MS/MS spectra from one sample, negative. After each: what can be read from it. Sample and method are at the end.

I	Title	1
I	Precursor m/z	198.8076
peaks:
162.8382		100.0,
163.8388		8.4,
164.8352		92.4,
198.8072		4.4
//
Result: Likely inorganic or metal-containing ion. RT 364 s. Collision energy 40.

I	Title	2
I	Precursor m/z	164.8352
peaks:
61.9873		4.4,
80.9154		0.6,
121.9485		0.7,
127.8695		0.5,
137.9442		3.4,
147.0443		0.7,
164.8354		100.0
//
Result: Likely inorganic or metal-containing ion. RT 365 s. Collision energy 40.

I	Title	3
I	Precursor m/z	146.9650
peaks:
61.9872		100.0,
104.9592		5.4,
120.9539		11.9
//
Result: Likely inorganic or metal-containing ion. RT 365 s. Collision energy 40.

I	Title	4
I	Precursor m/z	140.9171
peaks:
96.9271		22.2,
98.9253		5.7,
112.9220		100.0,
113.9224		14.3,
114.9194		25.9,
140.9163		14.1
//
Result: Likely inorganic or metal-containing ion. RT 365 s. Collision energy 40.

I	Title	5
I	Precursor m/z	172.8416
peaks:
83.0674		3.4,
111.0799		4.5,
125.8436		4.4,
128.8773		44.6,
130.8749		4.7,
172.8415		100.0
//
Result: Likely inorganic or metal-containing ion. RT 365 s. Collision energy 40.

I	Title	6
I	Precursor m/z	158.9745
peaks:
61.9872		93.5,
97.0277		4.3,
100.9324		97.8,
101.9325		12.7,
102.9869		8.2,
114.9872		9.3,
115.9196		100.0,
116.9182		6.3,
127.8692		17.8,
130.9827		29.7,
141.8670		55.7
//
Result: Likely inorganic or metal-containing ion. The spectrum may be mixed. RT 365 s. Collision energy 40.

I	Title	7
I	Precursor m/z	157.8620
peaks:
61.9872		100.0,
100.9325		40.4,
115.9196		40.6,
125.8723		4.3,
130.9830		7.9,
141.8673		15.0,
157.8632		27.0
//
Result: Likely inorganic or metal-containing ion. The spectrum may be mixed. RT 365 s. Collision energy 40.

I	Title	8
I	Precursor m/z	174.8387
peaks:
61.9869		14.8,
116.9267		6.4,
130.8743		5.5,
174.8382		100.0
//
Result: Likely inorganic or metal-containing ion. RT 366 s. Collision energy 40.

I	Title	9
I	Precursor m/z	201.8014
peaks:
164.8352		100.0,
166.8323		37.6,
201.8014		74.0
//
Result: Likely inorganic or metal-containing ion. RT 366 s. Collision energy 40.

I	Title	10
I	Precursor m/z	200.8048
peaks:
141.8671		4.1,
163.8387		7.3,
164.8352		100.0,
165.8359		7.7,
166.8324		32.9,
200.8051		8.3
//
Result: Likely inorganic or metal-containing ion. RT 366 s. Collision energy 40.

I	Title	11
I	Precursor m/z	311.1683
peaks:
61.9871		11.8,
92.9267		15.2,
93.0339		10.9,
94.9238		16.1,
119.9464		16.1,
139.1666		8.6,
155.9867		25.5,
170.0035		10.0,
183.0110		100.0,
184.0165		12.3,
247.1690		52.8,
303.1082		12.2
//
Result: Best ion formula, uncertain: C17H27O3S-. Class: Benzene and substituted derivatives. The spectrum may be mixed. RT 366 s. Collision energy 40.
Peak assignments: 93.0339 = C6H5O-; 155.9867 = C6H4O3S-•; 183.0110 = C8H7O3S-; 247.1690 = C16H23O2-

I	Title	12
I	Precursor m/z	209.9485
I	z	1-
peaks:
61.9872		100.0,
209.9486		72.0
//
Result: Likely inorganic or metal-containing ion. This scan alone may not settle the call. RT 366 s. Collision energy 40.

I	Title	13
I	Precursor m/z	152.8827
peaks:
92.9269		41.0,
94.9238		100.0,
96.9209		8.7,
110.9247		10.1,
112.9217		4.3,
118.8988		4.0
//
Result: Likely inorganic or metal-containing ion. RT 366 s. Collision energy 40.

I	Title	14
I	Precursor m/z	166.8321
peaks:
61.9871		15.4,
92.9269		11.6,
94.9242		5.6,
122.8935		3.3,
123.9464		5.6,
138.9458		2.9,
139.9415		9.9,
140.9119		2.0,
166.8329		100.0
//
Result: Likely inorganic or metal-containing ion. RT 366 s. Collision energy 40.

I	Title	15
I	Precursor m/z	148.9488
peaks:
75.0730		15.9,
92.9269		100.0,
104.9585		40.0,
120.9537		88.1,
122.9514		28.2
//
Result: Likely inorganic or metal-containing ion. RT 366 s. Collision energy 40.

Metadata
Sample origin: Homo sapiens
Acquired on: Thermo Q Exactive HF-X Orbitrap
Genotype: non-targeting control shRNA
Method: negative ion mode
Strain: SNU-668 Erastin-resistant
Material: gastric cancer cells
Sample: sample source: NC2; chromatography: Reversed phase; ACQUITY UPLC HSS T3 (100 x 2.1 mm, 1.8 µm)
Project: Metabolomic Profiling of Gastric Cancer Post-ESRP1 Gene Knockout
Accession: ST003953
